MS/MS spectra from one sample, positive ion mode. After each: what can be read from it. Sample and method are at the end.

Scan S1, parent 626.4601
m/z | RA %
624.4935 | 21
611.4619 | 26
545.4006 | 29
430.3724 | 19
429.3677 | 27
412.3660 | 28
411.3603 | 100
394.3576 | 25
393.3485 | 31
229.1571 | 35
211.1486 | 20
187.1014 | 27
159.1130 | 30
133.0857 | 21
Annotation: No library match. No confident formula. Elutes at 7.3 min.

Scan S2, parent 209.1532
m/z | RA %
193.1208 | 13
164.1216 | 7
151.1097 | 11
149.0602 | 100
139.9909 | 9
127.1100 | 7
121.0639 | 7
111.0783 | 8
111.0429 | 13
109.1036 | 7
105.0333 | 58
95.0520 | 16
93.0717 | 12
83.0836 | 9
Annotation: Tentative composition C13H21O2+. This scan alone may not settle the call. Some main peaks are unassigned, so the spectrum may be mixed. Elutes at 4.5 min.

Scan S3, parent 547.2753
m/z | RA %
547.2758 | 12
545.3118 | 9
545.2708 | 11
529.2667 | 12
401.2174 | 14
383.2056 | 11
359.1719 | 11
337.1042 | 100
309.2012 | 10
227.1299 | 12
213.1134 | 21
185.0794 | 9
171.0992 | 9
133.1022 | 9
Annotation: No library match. No confident formula. Losses from the precursor: C6H10O4 to 401.2174. By mass alone: 133.1022 C10H13+. Elutes at 4.6 min.

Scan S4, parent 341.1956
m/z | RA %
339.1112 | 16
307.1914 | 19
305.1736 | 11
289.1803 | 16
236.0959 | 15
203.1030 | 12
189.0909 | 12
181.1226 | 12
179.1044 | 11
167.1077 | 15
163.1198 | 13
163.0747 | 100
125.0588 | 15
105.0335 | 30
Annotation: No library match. No confident formula. Losses from the precursor: 2 H2O to 305.1736. By mass alone: 167.1077 C10H15O2+. Elutes at 4.4 min.

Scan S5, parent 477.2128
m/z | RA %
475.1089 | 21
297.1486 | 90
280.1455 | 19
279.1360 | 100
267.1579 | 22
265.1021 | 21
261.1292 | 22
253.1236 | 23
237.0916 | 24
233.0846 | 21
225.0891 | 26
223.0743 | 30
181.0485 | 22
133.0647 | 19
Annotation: Ion C25H33O9+, likely [M+H]+ of C25H32O9; structure open. Elutes at 2.9 min.

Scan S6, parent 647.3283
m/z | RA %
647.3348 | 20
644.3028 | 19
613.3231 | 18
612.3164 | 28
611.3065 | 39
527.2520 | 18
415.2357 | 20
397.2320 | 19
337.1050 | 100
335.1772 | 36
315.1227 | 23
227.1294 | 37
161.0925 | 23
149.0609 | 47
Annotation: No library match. No confident formula. Losses from the precursor: 2 H2O to 611.3065. Elutes at 4.8 min.

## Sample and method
Species: Homo sapiens
Instrument: maXis
Preparation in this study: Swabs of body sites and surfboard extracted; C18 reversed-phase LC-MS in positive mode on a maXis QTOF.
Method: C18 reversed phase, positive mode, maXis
Material: skin swab: Eye
Project: Surferbiome Ireland
Repository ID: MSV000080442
